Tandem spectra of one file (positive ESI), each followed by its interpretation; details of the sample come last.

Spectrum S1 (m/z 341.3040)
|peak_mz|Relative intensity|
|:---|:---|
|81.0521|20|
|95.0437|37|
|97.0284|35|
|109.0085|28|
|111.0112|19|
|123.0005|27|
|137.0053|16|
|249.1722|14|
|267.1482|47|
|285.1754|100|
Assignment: Best ion formula, uncertain: C21H41O3+. A better scan would help confirm this. Some main peaks are unassigned, so the spectrum may be mixed. Retention 702 s.

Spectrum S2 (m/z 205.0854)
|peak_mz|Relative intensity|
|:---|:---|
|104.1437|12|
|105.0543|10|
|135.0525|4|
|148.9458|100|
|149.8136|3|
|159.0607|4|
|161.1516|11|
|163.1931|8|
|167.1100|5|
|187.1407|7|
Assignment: Best ion formula, uncertain: C12H13O3+. A better scan would help confirm this. Some main peaks are unassigned, so the spectrum may be mixed. Retention 749 s.

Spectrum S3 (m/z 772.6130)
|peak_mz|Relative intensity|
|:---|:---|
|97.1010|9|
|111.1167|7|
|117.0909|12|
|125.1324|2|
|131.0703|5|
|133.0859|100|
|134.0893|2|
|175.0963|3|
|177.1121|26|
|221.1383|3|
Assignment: [M+NH4]+ of C40H82O12; a weak lead is CCCCCCCCCCCCCCCCCCOCCOCCOCCOCCOCCOCCOCCOCCOCCOCCOCCO or something close to it. Likely class: Organooxygen compounds. Estimated probability 0.60. Retention 709 s.
Peak assignments: m/z 97.1010 C7H13+ | m/z 111.1167 C8H15+ | m/z 117.0909 C6H13O2+ | m/z 131.0703 C6H11O3+ | m/z 133.0859 C6H13O3+ | m/z 177.1121 C8H17O4+
Structure candidates for C40H82O12 [M+NH4]+, most likely first: CCCCCCCCCCCCCCCCCCOCCOCCOCCOCCOCCOCCOCCOCCOCCOCCOCCO 0.60 | other 0.40

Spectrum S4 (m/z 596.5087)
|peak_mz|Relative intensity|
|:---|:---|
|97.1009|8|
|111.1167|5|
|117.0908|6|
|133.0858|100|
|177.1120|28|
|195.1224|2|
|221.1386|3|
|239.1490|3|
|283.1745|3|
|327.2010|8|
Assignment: [M+NH4]+ of C32H66O8; a weak lead is CCCCCCCCCCCCCCCCCCOCCOCCOCCOCCOCCOCCOCCO or something close to it. Likely class: Organooxygen compounds. Estimated probability 0.68. Retention 765 s.
Peak assignments: m/z 97.1009 C7H13+ | m/z 111.1167 C8H15+ | m/z 117.0908 C6H13O2+ | m/z 327.2010 C14H31O8+
Structure candidates for C32H66O8 [M+NH4]+, most likely first: CCCCCCCCCCCCCCCCCCOCCOCCOCCOCCOCCOCCOCCO 0.68 | other 0.32

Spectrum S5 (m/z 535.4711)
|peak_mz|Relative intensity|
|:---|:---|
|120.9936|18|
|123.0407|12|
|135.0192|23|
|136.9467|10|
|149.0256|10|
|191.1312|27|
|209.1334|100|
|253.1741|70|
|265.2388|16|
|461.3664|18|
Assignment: Composition C34H63O4+; not identified further. A better scan would help confirm this. Retention 818 s.

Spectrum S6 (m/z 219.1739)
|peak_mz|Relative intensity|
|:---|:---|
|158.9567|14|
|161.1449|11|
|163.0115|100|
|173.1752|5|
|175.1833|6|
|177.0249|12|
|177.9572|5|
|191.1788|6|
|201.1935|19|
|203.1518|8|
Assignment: Best ion formula, uncertain: C15H23O+. A better scan would help confirm this. Some main peaks are unassigned, so the spectrum may be mixed. Retention 746 s.

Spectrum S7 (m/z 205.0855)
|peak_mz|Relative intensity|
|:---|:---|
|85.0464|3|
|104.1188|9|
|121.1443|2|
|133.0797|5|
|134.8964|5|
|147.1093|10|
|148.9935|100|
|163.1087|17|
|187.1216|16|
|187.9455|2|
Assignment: Best ion formula, uncertain: C12H13O3+. A better scan would help confirm this. Some main peaks are unassigned, so the spectrum may be mixed. Retention 713 s.

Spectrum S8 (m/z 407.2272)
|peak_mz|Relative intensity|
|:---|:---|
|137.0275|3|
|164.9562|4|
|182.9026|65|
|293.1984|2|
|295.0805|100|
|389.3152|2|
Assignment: Composition C20H39O4S2+; not identified further. A better scan would help confirm this. Some main peaks are unassigned, so the spectrum may be mixed. Retention 681 s.

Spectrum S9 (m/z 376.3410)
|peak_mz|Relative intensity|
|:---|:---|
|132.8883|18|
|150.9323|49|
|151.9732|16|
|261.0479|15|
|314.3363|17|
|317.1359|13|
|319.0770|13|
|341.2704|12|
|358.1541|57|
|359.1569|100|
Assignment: Best ion formula, uncertain: C21H46NO4+. A better scan would help confirm this. Some main peaks are unassigned, so the spectrum may be mixed. Retention 706 s.

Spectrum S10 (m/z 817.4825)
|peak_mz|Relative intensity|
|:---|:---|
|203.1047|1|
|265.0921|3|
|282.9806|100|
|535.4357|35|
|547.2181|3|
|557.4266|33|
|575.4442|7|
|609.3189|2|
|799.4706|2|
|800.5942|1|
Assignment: Composition C40H75NaO13P+; not identified further. A better scan would help confirm this. Retention 822 s.

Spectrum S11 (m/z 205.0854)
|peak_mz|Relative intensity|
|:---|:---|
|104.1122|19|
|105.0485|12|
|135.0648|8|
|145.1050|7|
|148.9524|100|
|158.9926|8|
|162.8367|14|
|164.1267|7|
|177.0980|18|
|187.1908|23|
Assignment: Best ion formula, uncertain: C12H13O3+. A better scan would help confirm this. Some main peaks are unassigned, so the spectrum may be mixed. Retention 797 s.

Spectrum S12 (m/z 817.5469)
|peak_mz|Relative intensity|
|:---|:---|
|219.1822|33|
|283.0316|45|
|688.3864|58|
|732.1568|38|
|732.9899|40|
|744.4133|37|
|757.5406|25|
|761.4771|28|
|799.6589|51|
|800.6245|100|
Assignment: Best ion formula, uncertain: C48H73N4O7+. Another ion of the same compound would help confirm this. Some main peaks are unassigned, so the spectrum may be mixed. Retention 808 s.

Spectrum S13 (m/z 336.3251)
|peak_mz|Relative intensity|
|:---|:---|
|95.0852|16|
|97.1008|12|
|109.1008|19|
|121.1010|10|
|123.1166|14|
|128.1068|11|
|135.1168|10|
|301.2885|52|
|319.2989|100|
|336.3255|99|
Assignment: Composition C22H42NO+; not identified further. Estimated probability 0.99. Retention 729 s.
Peak assignments: m/z 95.0852 C7H11+ | m/z 97.1008 C7H13+ | m/z 109.1008 C8H13+ | m/z 121.1010 C9H13+ | m/z 123.1166 C9H15+ | m/z 128.1068 C7H14NO+ | m/z 135.1168 C10H15+ | m/z 301.2885 C22H37+ (H2O + NH3 lost) | m/z 319.2989 C22H39O+ (NH3 lost) | m/z 336.3255 C22H42NO+ (precursor)

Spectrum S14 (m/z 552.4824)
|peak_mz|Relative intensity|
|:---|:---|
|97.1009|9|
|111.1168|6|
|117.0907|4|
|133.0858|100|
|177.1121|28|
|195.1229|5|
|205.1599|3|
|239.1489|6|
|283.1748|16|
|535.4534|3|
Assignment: [M+NH4]+ of C30H62O7; a weak lead is CCCCCCCCCCCCCCCCCCOCCOCCOCCOCCOCCOCCO or something close to it. Estimated probability 0.56. Retention 787 s.
Peak assignments: m/z 97.1009 C7H13+ | m/z 111.1168 C8H15+ | m/z 117.0907 C6H13O2+ | m/z 195.1229 C8H19O5+ | m/z 239.1489 C10H23O6+ | m/z 283.1748 C12H27O7+
Structure candidates for C30H62O7 [M+NH4]+, most likely first: CCCCCCCCCCCCCCCCCCOCCOCCOCCOCCOCCOCCO 0.56 | other 0.44

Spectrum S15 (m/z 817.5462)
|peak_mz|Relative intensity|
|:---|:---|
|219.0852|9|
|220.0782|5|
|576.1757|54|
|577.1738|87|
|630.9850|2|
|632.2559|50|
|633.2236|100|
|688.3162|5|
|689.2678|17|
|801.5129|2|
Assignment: Best ion formula, uncertain: C48H73N4O7+. A better scan would help confirm this. Some main peaks are unassigned, so the spectrum may be mixed. Retention 716 s.

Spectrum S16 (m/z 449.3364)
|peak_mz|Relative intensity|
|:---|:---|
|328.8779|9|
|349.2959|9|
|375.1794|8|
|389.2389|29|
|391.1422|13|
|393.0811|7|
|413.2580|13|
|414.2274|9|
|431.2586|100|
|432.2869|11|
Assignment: Composition C26H45N2O4+; not identified further. A better scan would help confirm this. Some main peaks are unassigned, so the spectrum may be mixed. Retention 733 s.

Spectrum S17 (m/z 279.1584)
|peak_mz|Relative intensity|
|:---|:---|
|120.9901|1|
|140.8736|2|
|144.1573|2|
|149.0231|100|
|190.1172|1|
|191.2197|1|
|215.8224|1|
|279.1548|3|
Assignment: Likely formula C16H22O4 ([M+H]+, ion C16H23O4+). Estimated probability 0.89. Retention 773 s.
Peak assignments: m/z 149.0231 C8H5O3+
Structure candidates for C16H22O4 [M+H]+, most likely first: Dibutyl phthalate, CCCCOC(=O)c1ccccc1C(=O)OCCCC 0.30 | Diisobutyl phthalate, CC(C)COC(=O)c1ccccc1C(=O)OCC(C)C 0.07 | Octyl hydrogen phthalate, CCCCCCCCOC(=O)c1ccccc1C(=O)O 0.07 | other 0.56

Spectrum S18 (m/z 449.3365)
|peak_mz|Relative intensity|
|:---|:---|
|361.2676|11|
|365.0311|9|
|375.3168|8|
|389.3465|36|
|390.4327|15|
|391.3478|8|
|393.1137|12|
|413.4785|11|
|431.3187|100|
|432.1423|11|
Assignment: Best ion formula, uncertain: C26H45N2O4+. Some main peaks are unassigned, so the spectrum may be mixed. Retention 781 s.

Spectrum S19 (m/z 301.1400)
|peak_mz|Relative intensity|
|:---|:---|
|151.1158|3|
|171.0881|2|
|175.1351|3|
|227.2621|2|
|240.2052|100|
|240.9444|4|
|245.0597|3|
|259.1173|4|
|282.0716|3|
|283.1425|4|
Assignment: Composition C16H22NaO4+; not identified further. A better scan would help confirm this. Retention 774 s.

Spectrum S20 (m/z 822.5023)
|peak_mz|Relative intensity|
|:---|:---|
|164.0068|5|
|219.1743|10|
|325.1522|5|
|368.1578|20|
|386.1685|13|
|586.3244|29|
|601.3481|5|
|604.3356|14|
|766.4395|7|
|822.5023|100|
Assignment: Likely formula C48H69N3O7 ([M+Na]+, ion C48H69N3NaO7+). Estimated probability 0.89. Retention 808 s.
Peak assignments: m/z 164.0068 C4H3N3NaO3+ | m/z 219.1743 C15H23O+ | m/z 325.1522 C17H22N2NaO3+ | m/z 368.1578 C18H23N3NaO4+ | m/z 386.1685 C18H25N3NaO5+ | m/z 586.3244 C33H45N3NaO5+ | m/z 766.4395 C44H61N3NaO7+ (C4H8 lost) | m/z 822.5023 C48H69N3NaO7+ (precursor)
Structure candidates for C48H69N3O7 [M+Na]+, most likely first: CC(C)(C)c1cc(Cn2c(=O)n(Cc3cc(C(C)(C)C)c(O)c(C(C)(C)C)c3)c(=O)n(Cc3cc(C(C)(C)C)c(O)c(C(C)(C)CO)c3)c2=O)cc(C(C)(C)C)c1O (in silico) 0.07 | CC(C)(C)c1cc(Cn2c(=O)n(Cc3cc(C(C)(C)C)c(O)c(C(C)(C)C)c3)c(=O)n(C(O)c3cc(C(C)(C)C)c(O)c(C(C)(C)C)c3)c2=O)cc(C(C)(C)C)c1O (in silico) 0.04 | CC(C)(C)c1cc(Cn2c(=O)n(Cc3cc(C(C)(C)C)c(O)c(C(C)(C)C)c3)c(=O)n(Cc3cc(C(C)(C)C)c(O)c(C(C)(C)C)c3O)c2=O)cc(C(C)(C)C)c1O (in silico) 0.04 | other 0.85

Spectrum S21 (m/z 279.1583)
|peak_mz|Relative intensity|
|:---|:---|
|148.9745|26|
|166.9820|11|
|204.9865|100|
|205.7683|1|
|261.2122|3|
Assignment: Best ion formula, uncertain: C16H23O4+. Some main peaks are unassigned, so the spectrum may be mixed. Retention 708 s.

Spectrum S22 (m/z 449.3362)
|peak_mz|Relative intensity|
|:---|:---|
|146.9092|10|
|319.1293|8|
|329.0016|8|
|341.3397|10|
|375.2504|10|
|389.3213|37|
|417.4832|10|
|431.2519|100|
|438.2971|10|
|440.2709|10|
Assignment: Best ion formula, uncertain: C26H45N2O4+. Retention 702 s.

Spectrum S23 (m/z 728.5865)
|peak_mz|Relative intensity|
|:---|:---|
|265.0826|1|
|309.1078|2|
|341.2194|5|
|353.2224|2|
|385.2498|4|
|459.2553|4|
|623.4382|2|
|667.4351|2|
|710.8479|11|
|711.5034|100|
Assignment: Composition C38H82NO11+; not identified further. A better scan would help confirm this. Some main peaks are unassigned, so the spectrum may be mixed. Retention 732 s.

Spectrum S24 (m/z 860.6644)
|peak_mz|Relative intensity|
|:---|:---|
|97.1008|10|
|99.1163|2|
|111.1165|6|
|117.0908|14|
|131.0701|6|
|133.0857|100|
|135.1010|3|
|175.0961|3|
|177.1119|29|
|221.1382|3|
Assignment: [M+NH4]+ of C44H90O14; a weak lead is CCCCCCCCCCCCCCCCCCOCCOCCOCCOCCOCCOCCOCCOCCOCCOCCOCCOCCOCCO or something close to it. Likely class: Organooxygen compounds. Estimated probability 0.54. Retention 689 s.
Peak assignments: m/z 97.1008 C7H13+ | m/z 111.1165 C8H15+ | m/z 117.0908 C6H13O2+ | m/z 131.0701 C6H11O3+ | m/z 133.0857 C6H13O3+ | m/z 177.1119 C8H17O4+
Structure candidates for C44H90O14 [M+NH4]+, most likely first: CCCCCCCCCCCCCCCCCCOCCOCCOCCOCCOCCOCCOCCOCCOCCOCCOCCOCCOCCO 0.54 | other 0.46

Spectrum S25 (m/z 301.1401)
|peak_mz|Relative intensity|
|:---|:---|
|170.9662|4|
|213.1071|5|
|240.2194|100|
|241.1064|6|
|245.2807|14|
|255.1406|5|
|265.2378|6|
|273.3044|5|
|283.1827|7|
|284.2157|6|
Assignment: Best ion formula, uncertain: C16H22NaO4+. Another ion of the same compound would help confirm this. Retention 797 s.

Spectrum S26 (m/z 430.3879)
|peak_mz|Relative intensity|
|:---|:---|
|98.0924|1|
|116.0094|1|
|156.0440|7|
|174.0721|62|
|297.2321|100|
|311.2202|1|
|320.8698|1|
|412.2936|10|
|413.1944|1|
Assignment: Composition C25H52NO4+; not identified further. A better scan would help confirm this. Some main peaks are unassigned, so the spectrum may be mixed. Retention 731 s.

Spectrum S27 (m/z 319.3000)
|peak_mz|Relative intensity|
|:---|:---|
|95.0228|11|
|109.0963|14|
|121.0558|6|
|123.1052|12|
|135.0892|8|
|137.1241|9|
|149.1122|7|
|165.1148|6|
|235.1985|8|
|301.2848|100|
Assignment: Composition C22H39O+; not identified further. A better scan would help confirm this. Retention 721 s.

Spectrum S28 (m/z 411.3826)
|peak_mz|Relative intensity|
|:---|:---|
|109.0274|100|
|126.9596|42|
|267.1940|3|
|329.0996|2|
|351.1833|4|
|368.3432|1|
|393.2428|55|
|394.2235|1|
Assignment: Best ion formula, uncertain: C26H51O3+. A better scan would help confirm this. Retention 813 s.

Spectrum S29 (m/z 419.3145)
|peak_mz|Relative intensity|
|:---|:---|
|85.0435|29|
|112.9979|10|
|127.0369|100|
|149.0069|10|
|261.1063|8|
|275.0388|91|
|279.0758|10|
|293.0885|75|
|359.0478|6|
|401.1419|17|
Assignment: Best ion formula, uncertain: C26H43O4+. A better scan would help confirm this. Some main peaks are unassigned, so the spectrum may be mixed. Retention 778 s.

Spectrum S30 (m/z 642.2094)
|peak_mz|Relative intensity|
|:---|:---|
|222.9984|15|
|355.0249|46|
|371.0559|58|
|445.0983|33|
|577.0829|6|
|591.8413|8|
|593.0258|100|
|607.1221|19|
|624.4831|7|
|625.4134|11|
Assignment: Likely siloxane background ion. A better scan would help confirm this. Estimated probability 0.93. Retention 784 s.

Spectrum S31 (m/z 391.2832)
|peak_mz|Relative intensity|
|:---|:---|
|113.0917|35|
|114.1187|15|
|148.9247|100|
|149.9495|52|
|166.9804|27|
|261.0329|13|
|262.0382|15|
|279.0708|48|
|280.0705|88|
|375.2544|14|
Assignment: Best ion formula, uncertain: C24H39O4+. A better scan would help confirm this. Some main peaks are unassigned, so the spectrum may be mixed. Retention 705 s.

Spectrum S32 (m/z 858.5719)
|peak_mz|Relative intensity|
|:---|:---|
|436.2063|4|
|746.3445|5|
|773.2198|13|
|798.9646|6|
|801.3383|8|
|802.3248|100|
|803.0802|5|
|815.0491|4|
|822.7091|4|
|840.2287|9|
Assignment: Best ion formula, uncertain: C50H76N5O7+. Another ion of the same compound would help confirm this. Some main peaks are unassigned, so the spectrum may be mixed. Retention 715 s.

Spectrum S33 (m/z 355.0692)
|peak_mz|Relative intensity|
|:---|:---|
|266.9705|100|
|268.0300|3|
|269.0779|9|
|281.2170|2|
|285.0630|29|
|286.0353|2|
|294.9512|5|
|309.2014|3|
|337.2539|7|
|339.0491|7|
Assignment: Likely siloxane background ion. A better scan would help confirm this. Estimated probability 0.93. Retention 821 s.

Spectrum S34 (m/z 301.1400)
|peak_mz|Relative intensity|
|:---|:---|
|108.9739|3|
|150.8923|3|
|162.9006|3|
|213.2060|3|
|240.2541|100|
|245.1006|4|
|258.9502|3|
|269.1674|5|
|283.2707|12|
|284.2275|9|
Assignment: Composition C16H22NaO4+; not identified further. A better scan would help confirm this. Retention 731 s.

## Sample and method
Mass spectrometer: LTQ Velos ETD
Method: LC-MS/MS lipidomics, positive mode
Run type: pooled QC
Dataset: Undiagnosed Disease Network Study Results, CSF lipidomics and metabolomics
